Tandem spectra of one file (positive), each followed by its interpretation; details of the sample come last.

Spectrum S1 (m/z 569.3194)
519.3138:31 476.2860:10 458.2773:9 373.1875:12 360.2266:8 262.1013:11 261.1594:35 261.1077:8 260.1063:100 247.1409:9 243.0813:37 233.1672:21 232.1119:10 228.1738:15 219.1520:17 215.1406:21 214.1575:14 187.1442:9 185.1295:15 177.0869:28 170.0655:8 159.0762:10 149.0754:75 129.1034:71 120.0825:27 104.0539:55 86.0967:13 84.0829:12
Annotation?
Small ions: 129.1034 C6H13N2O+, 86.0967 C5H12N+. No confident formula. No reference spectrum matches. It comes off at 247 s.

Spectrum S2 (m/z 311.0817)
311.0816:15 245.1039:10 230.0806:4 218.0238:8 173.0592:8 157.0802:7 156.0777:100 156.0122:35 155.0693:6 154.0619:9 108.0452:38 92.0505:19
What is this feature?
[M+H]+ of C12H14N4O4S, probably Sulfadimethoxine, COc1cc(NS(=O)(=O)c2ccc(N)cc2)nc(OC)n1. Class: Benzene and substituted derivatives. It comes off at 262 s.
Peak formulas, by exact mass: 92.0505: C6H6N+ (*c1ccc(N)cc1) | 108.0452: C6H6NO+ | 154.0619: C6H8N3O2+ (*Nc1cc(OC)nc(OC)n1) | 156.0122: C6H6NO2S+ (*S(=O)(=O)c1ccc(N)cc1) | 156.0777: C6H10N3O2+ (*Nc1cc(OC)nc(OC)n1) | 218.0238: C6H8N3O4S+ (*S(=O)(=O)Nc1cc(OC)nc(OC)n1) | 245.1039: C12H13N4O2+ (loss of H2O2S) | 311.0816: C12H15N4O4S+ (precursor)
Structure candidates for C12H14N4O4S [M+H]+, most likely first: 0.79 Sulfadimethoxine, COc1cc(NS(=O)(=O)c2ccc(N)cc2)nc(OC)n1 | 0.09 sulphamoprine, COc1cc(OC)nc(NS(=O)(=O)c2ccc(N)cc2)n1 | 0.05 Sulfadoxine, COc1ncnc(NS(=O)(=O)c2ccc(N)cc2)c1OC | 0.07 something else

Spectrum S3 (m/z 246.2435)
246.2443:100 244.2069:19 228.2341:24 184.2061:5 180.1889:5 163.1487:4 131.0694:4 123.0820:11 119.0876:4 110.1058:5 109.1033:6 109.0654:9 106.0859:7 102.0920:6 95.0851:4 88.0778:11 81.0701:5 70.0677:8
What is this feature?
Composition C14H32NO2+; not identified further. It comes off at 305 s.

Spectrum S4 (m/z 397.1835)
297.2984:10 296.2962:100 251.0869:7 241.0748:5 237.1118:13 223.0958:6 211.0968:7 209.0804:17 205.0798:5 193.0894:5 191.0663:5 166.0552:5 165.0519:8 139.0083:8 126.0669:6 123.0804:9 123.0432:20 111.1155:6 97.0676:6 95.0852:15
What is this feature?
Ion formula probably C18H30NaO8+. This spectrum alone may not be enough to confirm it. Some main peaks are unassigned, so the spectrum may be mixed. It comes off at 419 s.

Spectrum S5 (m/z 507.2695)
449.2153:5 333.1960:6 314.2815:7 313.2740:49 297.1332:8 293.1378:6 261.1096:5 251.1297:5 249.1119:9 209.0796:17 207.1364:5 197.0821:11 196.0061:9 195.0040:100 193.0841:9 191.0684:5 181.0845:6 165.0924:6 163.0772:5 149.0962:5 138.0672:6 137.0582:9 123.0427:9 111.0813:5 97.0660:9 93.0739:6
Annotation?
A weak lead: LPG 16:0, C22H45O9P, [M+Na]+. It comes off at 422 s.
Peak formulas, by exact mass: 97.0660: C6H9O+ | 111.0813: C7H11O+ | 149.0962: C10H13O+ | 163.0772: C10H11O2+ | 165.0924: C10H13O2+ | 181.0845: C8H14NaO3+ | 195.0040: C3H9NaO6P+ | 207.1364: C11H20NaO2+ | 251.1297: C14H19O4+ | 313.2740: C19H37O3+ (loss of C3H8NaO6P)

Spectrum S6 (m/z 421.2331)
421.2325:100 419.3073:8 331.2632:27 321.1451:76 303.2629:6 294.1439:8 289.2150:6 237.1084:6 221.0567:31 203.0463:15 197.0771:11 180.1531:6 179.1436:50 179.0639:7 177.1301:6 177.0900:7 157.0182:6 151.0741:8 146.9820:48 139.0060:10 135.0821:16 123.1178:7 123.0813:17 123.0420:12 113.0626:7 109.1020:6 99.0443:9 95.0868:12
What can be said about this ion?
[M+Na]+ of C18H39O7P, probably Tri(butoxyethyl)phosphate, CCCCOCCOP(=O)(OCCOCCCC)OCCOCCCC. It comes off at 434 s.
Peak formulas, by exact mass: 95.0868: C7H11+ | 99.0443: C5H7O2+ | 109.1020: C8H13+ | 123.0813: C8H11O+ | 123.1178: C9H15+ | 135.0821: C9H11O+ | 146.9820: C2H5NaO4P+ | 179.1436: C12H19O+ | 203.0463: C6H13NaO4P+ | 221.0567: C6H15NaO5P+ | 321.1451: C12H27NaO6P+ (loss of C6H12O) | 421.2325: C18H39NaO7P+ (precursor)
Structure candidates for C18H39O7P [M+Na]+, most likely first: 0.76 Tri(butoxyethyl)phosphate, CCCCOCCOP(=O)(OCCOCCCC)OCCOCCCC | 0.05 tris[2-(2-methylpropoxy)ethyl] phosphate, CC(C)COCCOP(=O)(OCCOCC(C)C)OCCOCC(C)C | 0.19 something else

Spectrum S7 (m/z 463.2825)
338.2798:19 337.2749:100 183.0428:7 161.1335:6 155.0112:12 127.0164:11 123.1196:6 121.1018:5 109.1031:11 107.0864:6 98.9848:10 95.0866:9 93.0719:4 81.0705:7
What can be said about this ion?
[M+H]+ of C23H43O7P; a weak lead is CCCCCC=CCC=CCCCCCCCC(=O)OCC(O)COP(=O)(O)OCC or something close to it. Class: Glycerophospholipids. It comes off at 449 s.
Peak formulas, by exact mass: 81.0705: C6H9+ | 95.0866: C7H11+ | 98.9848: H4O4P+ | 107.0864: C8H11+ | 121.1018: C9H13+ | 127.0164: C2H8O4P+ | 155.0112: C3H8O5P+ | 161.1335: C12H17+ | 183.0428: C5H12O5P+ | 337.2749: C21H37O3+ (loss of C2H7O4P)
Structure candidates for C23H43O7P [M+H]+, most likely first: 0.41 CCCCCC=CCC=CCCCCCCCC(=O)OCC(O)COP(=O)(O)OCC | 0.05 CCCCCC=CCC=CCCCCCCCC(=O)OC(CO)COP(=O)(O)OCC (in silico) | 0.54 something else

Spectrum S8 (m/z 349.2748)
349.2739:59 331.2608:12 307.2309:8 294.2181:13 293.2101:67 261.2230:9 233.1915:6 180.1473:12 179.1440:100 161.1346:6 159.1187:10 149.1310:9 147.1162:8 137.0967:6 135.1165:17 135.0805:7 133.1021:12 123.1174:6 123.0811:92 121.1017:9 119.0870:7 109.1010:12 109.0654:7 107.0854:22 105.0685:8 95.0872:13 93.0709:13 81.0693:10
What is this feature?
Composition C22H37O3+; not identified further. This scan alone may not settle the call. It comes off at 461 s.
Peak formulas, by exact mass: 93.0709: C7H9+ | 107.0854: C8H11+ | 109.0654: C7H9O+ | 109.1010: C8H13+ | 119.0870: C9H11+ | 121.1017: C9H13+ | 123.0811: C8H11O+ | 123.1174: C9H15+ | 133.1021: C10H13+ | 135.0805: C9H11O+ | 137.0967: C9H13O+ | 159.1187: C12H15+ (loss of C10H22O3) | 179.1440: C12H19O+ (loss of C10H18O2) | 233.1915: C16H25O+ (loss of C6H12O2) | 261.2230: C18H29O+ (loss of C4H8O2) | 349.2739: C22H37O3+ (precursor)
Structure candidates for C22H36O3 [M+H]+, most likely first: 0.14 CCCC=Cc1oc(CCCCCCCCCCC(=O)O)c(C)c1C | 0.86 something else

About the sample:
Source given for the study: Homo sapiens
MS platform: maXis
Material: pumpkin.blossoms.courgette.flowers
Extract: ethanol
Method: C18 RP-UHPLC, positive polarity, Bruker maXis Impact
Data set: CIAO C18-LC-MS/MS Positive Polarity
